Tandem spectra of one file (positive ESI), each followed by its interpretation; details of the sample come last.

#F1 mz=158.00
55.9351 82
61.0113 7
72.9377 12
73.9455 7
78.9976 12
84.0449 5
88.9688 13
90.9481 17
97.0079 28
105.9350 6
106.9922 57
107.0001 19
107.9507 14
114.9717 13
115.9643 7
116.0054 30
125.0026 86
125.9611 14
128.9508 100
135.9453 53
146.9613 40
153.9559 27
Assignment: Likely inorganic or metal-containing ion. Confidence 0.80. RT = 1.4 min

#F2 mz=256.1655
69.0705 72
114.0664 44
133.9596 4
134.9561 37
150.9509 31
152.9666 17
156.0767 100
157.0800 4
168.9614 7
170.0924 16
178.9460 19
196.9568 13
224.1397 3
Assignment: Fragments with one fitting formula: 170.0924 C7H12N3O2+, 156.0767 C6H10N3O2+, 114.0664 C4H8N3O+, 69.0705 C5H9+. Formula: undetermined. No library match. RT = 1.5 min

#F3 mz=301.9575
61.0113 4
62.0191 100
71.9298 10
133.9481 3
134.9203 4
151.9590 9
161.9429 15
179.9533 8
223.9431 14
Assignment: Likely inorganic or metal-containing ion. Confidence 0.80. RT = 1.4 min

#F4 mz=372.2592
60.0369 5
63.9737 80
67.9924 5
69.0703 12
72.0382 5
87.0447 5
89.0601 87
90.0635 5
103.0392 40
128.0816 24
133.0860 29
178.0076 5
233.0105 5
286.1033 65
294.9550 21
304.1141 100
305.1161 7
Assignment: Fragments with one fitting formula: 128.0816 C5H10N3O+, 103.0392 C4H7O3+, 89.0601 C4H9O2+, 69.0703 C5H9+. Formula: undetermined. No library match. RT = 1.5 min

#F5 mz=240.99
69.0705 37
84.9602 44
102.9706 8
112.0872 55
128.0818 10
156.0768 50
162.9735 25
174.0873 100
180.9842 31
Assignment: Likely inorganic or metal-containing ion. A better scan would help confirm this. Confidence 0.78. RT = 1.4 min

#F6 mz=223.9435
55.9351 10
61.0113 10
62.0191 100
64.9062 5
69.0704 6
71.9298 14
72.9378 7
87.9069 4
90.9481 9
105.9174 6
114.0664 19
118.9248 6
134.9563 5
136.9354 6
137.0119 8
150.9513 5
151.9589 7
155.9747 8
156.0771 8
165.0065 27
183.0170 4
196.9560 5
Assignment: Likely inorganic or metal-containing ion. Confidence 0.80. RT = 1.5 min

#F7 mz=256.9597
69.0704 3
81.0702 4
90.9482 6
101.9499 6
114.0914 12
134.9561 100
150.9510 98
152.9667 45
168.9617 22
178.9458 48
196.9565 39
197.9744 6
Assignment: Likely inorganic or metal-containing ion. Confidence 0.80. RT = 1.5 min

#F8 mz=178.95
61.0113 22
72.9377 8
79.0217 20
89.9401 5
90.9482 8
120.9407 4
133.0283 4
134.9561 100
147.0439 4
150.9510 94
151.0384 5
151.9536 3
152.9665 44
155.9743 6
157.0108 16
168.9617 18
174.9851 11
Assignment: Likely inorganic or metal-containing ion. Confidence 0.80. RT = 1.5 min

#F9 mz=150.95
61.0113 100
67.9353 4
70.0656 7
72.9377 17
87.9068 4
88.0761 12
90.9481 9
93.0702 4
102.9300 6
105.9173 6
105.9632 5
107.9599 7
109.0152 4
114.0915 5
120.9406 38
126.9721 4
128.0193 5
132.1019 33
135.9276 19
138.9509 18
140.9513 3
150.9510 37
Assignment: Likely inorganic or metal-containing ion. A better scan would help confirm this. Confidence 0.78. RT = 1.5 min

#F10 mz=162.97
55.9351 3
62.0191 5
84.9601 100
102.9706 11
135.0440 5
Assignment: Likely inorganic or metal-containing ion. Confidence 0.80. RT = 1.5 min

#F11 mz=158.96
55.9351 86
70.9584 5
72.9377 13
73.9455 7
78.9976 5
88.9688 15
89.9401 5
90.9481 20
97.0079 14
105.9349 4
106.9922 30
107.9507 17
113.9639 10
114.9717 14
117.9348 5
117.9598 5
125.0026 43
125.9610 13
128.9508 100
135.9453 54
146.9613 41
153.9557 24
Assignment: Likely inorganic or metal-containing ion. Confidence 0.80. RT = 1.4 min

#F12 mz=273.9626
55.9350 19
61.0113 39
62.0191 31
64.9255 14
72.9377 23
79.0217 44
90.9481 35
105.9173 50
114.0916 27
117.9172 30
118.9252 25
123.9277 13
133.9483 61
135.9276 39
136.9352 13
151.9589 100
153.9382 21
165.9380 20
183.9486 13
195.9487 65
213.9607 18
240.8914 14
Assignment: Likely inorganic or metal-containing ion. Confidence 0.80. RT = 1.4 min

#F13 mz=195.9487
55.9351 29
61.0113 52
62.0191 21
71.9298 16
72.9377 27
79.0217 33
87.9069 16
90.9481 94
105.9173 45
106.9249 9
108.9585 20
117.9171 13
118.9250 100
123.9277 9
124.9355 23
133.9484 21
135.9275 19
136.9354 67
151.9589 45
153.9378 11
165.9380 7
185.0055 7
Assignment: Likely inorganic or metal-containing ion. Confidence 0.80. RT = 1.4 min

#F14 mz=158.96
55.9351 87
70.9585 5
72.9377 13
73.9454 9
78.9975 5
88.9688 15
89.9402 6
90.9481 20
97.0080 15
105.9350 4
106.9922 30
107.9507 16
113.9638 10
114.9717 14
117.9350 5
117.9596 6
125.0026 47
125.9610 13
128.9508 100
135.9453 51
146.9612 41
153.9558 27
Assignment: Likely inorganic or metal-containing ion. Confidence 0.80. RT = 1.5 min

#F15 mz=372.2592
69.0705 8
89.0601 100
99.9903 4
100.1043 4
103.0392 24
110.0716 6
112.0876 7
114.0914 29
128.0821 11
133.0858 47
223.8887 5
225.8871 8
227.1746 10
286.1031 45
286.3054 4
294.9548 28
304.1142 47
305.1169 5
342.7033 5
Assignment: Fragments with one fitting formula: 128.0821 C5H10N3O+, 114.0914 C6H12NO+, 110.0716 C5H8N3+, 103.0392 C4H7O3+, 89.0601 C4H9O2+, 69.0705 C5H9+. Formula: undetermined. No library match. RT = 1.4 min

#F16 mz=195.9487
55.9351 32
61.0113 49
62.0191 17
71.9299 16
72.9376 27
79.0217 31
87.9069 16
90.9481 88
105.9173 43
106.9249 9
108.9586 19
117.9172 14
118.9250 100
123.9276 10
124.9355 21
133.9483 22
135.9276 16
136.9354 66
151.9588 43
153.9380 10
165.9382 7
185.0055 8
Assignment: Likely inorganic or metal-containing ion. Confidence 0.80. RT = 1.5 min

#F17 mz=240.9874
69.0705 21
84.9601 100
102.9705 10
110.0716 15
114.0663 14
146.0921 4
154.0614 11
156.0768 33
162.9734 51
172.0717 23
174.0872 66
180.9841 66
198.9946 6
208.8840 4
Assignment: Likely inorganic or metal-containing ion. Confidence 0.80. RT = 1.5 min

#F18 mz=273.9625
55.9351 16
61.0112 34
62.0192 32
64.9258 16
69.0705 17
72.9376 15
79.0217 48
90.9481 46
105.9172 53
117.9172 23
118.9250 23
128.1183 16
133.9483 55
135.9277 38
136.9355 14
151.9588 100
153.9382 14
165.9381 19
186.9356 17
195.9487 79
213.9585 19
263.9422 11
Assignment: Likely inorganic or metal-containing ion. Confidence 0.80. RT = 1.5 min

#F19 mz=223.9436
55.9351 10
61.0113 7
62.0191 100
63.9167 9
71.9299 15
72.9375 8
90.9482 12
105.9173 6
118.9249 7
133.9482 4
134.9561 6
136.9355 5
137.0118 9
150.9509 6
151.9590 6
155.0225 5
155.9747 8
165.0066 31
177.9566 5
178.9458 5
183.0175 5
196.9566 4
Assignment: Likely inorganic or metal-containing ion. Confidence 0.80. RT = 1.4 min

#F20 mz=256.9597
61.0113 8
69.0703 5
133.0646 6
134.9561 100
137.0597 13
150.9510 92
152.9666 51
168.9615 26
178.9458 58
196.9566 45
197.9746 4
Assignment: Likely inorganic or metal-containing ion. Confidence 0.80. RT = 1.4 min

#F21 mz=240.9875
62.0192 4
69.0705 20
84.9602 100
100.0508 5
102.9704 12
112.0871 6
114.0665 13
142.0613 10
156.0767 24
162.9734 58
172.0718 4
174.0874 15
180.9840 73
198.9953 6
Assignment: Likely inorganic or metal-containing ion. Confidence 0.80. RT = 1.5 min

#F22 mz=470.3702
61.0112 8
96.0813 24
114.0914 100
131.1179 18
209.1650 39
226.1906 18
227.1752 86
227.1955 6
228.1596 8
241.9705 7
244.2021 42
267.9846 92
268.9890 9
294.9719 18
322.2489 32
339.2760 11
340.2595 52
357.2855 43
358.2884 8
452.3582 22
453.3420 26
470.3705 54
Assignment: Fragments with one fitting formula: 131.1179 C6H15N2O+, 114.0914 C6H12NO+, 96.0813 C6H10N+. Formula: undetermined. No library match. RT = 1.5 min

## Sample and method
Sample origin: Euphorbiaceae
Mass spectrometer: Q-Exactive Plus
Preparation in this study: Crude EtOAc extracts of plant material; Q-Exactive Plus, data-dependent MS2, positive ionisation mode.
Sample metadata: extract: ethyl acetate; method: Q-Exactive Plus, ddMS2, positive mode; setting: New Caledonia; material: plant crude extract
Data set: New Caledonian Euphorbiaceae part1
Tags: euphorbiaceae, new-caledonia
Repository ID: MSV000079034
